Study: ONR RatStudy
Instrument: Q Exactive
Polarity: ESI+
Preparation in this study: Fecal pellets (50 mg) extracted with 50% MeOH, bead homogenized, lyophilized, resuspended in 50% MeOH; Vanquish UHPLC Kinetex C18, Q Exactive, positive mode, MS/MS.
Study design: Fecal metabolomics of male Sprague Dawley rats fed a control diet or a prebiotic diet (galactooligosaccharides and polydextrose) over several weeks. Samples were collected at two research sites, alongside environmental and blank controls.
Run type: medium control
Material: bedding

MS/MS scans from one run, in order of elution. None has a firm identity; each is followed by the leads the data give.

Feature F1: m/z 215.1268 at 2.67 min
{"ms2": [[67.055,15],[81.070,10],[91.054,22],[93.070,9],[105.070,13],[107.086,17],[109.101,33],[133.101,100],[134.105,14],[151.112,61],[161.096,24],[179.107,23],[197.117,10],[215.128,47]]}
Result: Losses from the precursor: H2O to 197.117, 2 H2O to 179.107, 3 H2O to 161.096, CH2O2 + H2O to 151.112. Peaks explained: 151.112 C10H15O+, 133.101 C10H13+, 109.101 C8H13+. A weak lead: FA 11:2;O2, C11H18O4, [M+H]+.

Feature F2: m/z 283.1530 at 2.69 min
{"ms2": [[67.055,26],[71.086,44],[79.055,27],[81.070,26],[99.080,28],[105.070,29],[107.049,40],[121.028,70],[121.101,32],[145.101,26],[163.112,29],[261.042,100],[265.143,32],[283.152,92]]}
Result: Losses from the precursor: H2O to 265.143, C6H10O5 to 121.101. Fragments: 121.028 C7H5O2+, 107.049 C7H7O+, 71.086 C5H11+. Ion formula probably C15H23O5+.

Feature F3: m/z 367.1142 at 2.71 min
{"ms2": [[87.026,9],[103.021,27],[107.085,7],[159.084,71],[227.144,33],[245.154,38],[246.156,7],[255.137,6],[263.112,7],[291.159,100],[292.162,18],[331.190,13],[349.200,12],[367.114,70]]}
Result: By mass alone: 107.085 C8H11+.

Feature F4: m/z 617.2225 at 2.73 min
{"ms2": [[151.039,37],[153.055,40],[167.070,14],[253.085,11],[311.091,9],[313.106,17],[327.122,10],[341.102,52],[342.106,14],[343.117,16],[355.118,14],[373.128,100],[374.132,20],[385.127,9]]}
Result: Fragments: 373.128 C20H21O7+, 343.117 C19H19O6+, 341.102 C19H17O6+, 313.106 C18H17O5+, 153.055 C8H9O3+, 151.039 C8H7O3+. Ion C31H37O13+, likely [M+H]+ of C31H36O13; structure open.

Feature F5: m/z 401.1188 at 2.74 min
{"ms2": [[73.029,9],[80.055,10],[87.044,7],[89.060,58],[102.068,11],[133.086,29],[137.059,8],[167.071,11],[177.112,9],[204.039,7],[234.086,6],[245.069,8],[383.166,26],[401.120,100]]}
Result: By mass alone: 89.060 C4H9O2+, 87.044 C4H7O2+, 73.029 C3H5O2+. Possible markers: 89.060 (polyethylene glycol unit).

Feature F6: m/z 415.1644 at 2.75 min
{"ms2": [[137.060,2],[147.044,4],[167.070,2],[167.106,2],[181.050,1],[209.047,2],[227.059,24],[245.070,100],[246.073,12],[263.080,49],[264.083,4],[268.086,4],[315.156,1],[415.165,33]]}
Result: Formula candidates: C17H27N4O6S+, score 0.11.

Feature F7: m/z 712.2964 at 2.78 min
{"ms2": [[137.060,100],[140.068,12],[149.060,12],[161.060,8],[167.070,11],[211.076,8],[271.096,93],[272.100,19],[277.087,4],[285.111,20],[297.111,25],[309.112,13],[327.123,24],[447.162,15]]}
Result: Fragment formulas: 327.123 C19H19O5+, 297.111 C18H17O4+, 271.096 C16H15O4+, 137.060 C8H9O2+. Ion C37H46NO13+, likely [M+NH4]+ of C37H42O13; structure open.

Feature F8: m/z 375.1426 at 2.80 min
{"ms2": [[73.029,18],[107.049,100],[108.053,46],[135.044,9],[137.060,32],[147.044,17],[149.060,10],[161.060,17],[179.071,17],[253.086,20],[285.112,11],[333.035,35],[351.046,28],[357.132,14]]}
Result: Losses from the precursor: H2O to 357.132. By mass alone: 73.029 C3H5O2+.

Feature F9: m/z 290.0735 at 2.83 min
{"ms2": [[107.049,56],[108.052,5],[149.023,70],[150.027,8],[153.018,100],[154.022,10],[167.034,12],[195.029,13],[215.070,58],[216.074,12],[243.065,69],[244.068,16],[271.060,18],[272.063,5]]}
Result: Probably not a sample metabolite as such: calcium adduct ion, CaC10H20NO4S+.

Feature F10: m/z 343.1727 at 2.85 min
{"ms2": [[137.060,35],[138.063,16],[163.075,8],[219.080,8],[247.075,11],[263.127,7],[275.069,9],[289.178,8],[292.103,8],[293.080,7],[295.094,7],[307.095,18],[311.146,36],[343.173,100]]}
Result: Losses from the precursor: CH4O to 311.146.

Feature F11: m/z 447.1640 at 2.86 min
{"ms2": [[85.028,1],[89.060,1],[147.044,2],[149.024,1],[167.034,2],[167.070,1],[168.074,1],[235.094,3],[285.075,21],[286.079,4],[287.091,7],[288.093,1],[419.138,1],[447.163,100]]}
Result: By mass alone: 85.028 C4H5O2+. Formula candidates: C22H24N4NaO5+, score 0.17.

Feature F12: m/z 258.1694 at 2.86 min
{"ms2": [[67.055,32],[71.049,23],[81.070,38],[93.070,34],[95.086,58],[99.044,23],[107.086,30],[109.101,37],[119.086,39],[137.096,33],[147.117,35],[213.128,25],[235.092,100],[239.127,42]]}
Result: Main product ions: 119.086 C9H11+, 95.086 C7H11+. Ion C13H24NO4+, likely [M+NH4]+ of C13H20O4; structure open.

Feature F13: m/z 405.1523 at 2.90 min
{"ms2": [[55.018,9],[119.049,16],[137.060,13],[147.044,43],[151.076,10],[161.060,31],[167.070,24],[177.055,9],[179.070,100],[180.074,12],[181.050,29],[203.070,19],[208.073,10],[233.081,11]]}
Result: Fragments: 179.070 C10H11O3+, 147.044 C9H7O2+. Ion C21H25O8+, likely [M+H]+ of C21H24O8; structure open.
Chance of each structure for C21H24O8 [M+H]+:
  COc1cc(C=CCO)ccc1OC(CO)C(=O)c1cc(OC)c(O)c(OC)c1 (in silico), p=0.10
  Nitidanin, COc1cc(C2Oc3cc(C=CCO)cc(OC)c3OC2CO)cc(OC)c1O, p=0.07
  COc1cc(O)cc(C2OCC3(O)C(c4cc(OC)c(O)c(OC)c4)OCC23)c1, p=0.05
  something else, p=0.78

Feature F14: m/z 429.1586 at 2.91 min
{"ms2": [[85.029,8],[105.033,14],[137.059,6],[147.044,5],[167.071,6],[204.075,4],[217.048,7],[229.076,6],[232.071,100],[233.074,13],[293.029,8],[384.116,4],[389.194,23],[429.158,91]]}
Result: By mass alone: 85.029 C4H5O2+. Formula candidates: C21H25N4O4S+, score 0.20.

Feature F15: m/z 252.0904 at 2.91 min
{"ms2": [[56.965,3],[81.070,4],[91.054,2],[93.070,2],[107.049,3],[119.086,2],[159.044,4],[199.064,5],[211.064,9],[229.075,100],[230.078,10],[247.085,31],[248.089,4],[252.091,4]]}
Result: Reads as metal adduct ion.

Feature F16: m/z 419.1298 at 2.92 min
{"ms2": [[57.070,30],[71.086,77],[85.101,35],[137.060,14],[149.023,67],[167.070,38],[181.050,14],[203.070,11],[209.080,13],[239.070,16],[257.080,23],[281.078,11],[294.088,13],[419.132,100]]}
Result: Probably not a sample metabolite as such: calcium adduct ion, CaC16H29NO7S+.

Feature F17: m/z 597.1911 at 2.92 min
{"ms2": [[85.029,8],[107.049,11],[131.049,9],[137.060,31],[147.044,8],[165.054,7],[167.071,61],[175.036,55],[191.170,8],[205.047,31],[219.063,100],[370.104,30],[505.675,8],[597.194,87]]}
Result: By mass alone: 107.049 C7H7O+, 85.029 C4H5O2+. Formula candidates: C29H34NaO12+, score 0.22.

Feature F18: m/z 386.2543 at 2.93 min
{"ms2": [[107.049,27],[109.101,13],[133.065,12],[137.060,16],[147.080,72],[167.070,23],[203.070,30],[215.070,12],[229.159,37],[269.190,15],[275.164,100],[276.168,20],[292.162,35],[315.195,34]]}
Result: By mass alone: 109.101 C8H13+. Formula candidates: C20H36NO6+, score 0.36.

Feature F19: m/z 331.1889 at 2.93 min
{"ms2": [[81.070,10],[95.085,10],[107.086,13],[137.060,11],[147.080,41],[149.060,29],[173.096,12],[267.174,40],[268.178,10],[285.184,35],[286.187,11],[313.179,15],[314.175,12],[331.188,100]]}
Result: Losses from the precursor: H2O to 313.179, CH2O2 to 285.184, CH2O2 + H2O to 267.174. Ion formula probably C18H28NaO4+. This ion alone may not settle the call.

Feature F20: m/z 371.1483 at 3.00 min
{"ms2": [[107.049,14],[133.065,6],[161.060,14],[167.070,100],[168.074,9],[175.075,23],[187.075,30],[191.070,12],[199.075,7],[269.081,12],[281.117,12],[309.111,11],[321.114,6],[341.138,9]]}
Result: Main product ions: 187.075 C12H11O2+, 175.075 C11H11O2+, 167.070 C9H11O3+. Ion formula probably C21H23O6+.
Chance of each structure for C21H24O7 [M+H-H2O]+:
  Simulanol, COc1cc(C2Oc3c(OC)cc(C=CCO)cc3C2CO)cc(OC)c1O, p=0.20
  something else, p=0.80

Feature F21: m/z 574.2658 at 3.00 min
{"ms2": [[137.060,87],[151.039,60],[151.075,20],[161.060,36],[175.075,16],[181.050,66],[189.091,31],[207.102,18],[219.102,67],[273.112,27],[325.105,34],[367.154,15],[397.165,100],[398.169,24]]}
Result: Ion C30H40NO10+, likely [M+NH4]+ of C30H36O10; structure open. This ion alone may not settle the call.

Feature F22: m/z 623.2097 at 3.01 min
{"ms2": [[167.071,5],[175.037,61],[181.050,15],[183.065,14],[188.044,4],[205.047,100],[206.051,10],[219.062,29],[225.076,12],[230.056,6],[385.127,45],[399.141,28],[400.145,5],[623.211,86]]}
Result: Ion formula probably C31H36NaO12+.

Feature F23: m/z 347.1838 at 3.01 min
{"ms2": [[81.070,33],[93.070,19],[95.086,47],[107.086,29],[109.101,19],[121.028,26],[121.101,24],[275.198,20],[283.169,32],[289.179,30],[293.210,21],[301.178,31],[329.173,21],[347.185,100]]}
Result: Losses from the precursor: H2O to 329.173, CH2O2 to 301.178, CH2O2 + H2O to 283.169. Ion formula probably C20H27O5+.

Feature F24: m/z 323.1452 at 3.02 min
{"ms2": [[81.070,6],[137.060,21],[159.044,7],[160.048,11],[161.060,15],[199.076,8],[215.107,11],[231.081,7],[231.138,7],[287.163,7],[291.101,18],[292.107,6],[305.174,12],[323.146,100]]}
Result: By mass alone: 81.070 C6H9+.

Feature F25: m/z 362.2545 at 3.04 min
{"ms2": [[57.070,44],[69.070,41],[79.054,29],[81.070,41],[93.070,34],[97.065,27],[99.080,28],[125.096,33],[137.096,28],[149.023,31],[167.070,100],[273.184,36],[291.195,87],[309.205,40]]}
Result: Fragment formulas: 291.195 C18H27O3+, 167.070 C9H11O3+, 69.070 C5H9+, 57.070 C4H9+. Tentatively delta14-9-PhytoF, CCC(O)C=CC(O)C1CC(O)C(CCCCCCCC(=O)O)O1 or a related isomer (C18H32O6, [M+NH4]+).

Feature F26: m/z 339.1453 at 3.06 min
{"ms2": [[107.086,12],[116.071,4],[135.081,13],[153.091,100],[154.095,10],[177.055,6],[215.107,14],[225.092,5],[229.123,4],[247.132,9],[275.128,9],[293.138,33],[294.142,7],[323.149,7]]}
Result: Peaks explained: 293.138 C16H21O5+, 275.128 C16H19O4+, 215.107 C14H15O2+, 153.091 C9H13O2+, 135.081 C9H11O+, 107.086 C8H11+. Ion C17H23O7+, likely [M+H]+ of C17H22O7; structure open.

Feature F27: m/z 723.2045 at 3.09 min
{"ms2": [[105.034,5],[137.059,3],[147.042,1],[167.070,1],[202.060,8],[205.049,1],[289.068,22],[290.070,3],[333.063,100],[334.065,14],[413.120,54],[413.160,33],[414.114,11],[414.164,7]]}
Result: Formula candidates: C38H36NaO13+, score 0.35.

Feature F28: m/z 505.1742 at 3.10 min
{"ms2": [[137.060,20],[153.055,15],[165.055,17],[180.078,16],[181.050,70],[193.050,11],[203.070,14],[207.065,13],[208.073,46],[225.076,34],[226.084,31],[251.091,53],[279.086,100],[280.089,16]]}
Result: Main product ions: 279.086 C14H15O6+, 181.050 C9H9O4+. Ion formula probably C25H29O11+.

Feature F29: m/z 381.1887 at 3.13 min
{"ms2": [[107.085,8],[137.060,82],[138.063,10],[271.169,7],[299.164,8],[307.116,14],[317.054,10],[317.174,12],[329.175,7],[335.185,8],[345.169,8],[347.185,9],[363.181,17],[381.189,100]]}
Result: Losses from the precursor: CH2O2 + H2O to 317.174. Ion formula probably C20H29O7+. The call may need more than this one scan.
